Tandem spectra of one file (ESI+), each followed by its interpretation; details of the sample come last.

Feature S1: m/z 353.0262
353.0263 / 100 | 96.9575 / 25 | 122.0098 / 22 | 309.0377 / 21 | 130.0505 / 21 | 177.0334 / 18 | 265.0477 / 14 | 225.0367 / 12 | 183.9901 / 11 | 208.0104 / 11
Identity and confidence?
Reads as calcium adduct ion (CaC10H14N2O8Na+). This scan alone may not settle the call. Observed at 41 s.

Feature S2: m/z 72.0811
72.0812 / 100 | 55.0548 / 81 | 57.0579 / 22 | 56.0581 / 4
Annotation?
Tentative composition C4H10N+. Observed at 42 s.
Annotated peaks: 55.0548 C4H7+; 72.0812 precursor

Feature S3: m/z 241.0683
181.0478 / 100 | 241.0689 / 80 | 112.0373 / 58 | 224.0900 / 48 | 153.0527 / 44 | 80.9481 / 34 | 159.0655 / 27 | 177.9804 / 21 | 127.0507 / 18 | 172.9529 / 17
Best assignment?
Ion C9H14NaO6+, likely [M+Na]+ of C9H14O6; structure open. Observed at 42 s.

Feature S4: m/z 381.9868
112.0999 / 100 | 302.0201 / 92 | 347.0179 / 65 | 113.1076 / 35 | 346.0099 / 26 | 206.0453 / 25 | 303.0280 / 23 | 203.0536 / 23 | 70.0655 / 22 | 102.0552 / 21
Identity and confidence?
Mass differences fit HCl to 346.0099, HPO3 to 302.0201. Small ions: 113.1076 C6H13N2+, 102.0552 C4H8NO2+, 70.0655 C4H8N+. Observed at 43 s.

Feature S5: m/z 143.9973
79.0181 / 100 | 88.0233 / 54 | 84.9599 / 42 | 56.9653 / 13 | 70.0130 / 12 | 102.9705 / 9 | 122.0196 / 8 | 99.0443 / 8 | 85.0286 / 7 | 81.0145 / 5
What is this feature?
Small ions: 79.0181 C5H3O+. Observed at 44 s.

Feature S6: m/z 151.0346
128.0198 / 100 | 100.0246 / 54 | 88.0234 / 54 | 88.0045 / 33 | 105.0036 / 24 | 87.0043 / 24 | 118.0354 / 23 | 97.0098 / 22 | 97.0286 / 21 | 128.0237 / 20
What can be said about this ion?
No confident match or formula. Observed at 46 s.

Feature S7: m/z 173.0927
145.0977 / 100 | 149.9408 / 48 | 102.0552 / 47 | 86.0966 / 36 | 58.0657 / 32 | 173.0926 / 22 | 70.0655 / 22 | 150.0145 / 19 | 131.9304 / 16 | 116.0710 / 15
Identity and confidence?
Tentative composition C7H13N2O3+. Likely class: Carboxylic acids and derivatives. Observed at 47 s.
Annotated peaks: 58.0657 C3H8N+; 70.0655 C4H8N+; 86.0966 C5H12N+; 102.0552 C4H8NO2+; 116.0710 C5H10NO2+; 145.0977 C6H13N2O2+; 173.0926 precursor

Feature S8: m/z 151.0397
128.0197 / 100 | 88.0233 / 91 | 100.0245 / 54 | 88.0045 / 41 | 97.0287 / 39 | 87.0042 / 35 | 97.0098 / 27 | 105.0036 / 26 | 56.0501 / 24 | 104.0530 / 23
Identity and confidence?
Unknown. Observed at 48 s.

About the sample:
Sample origin: Mus musculus
MS platform: Q Exactive
Preparation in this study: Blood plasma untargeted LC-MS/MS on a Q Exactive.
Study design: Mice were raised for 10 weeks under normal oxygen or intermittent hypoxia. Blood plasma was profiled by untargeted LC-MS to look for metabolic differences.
Sample: material: blood plasma; time: 10 weeks
Project: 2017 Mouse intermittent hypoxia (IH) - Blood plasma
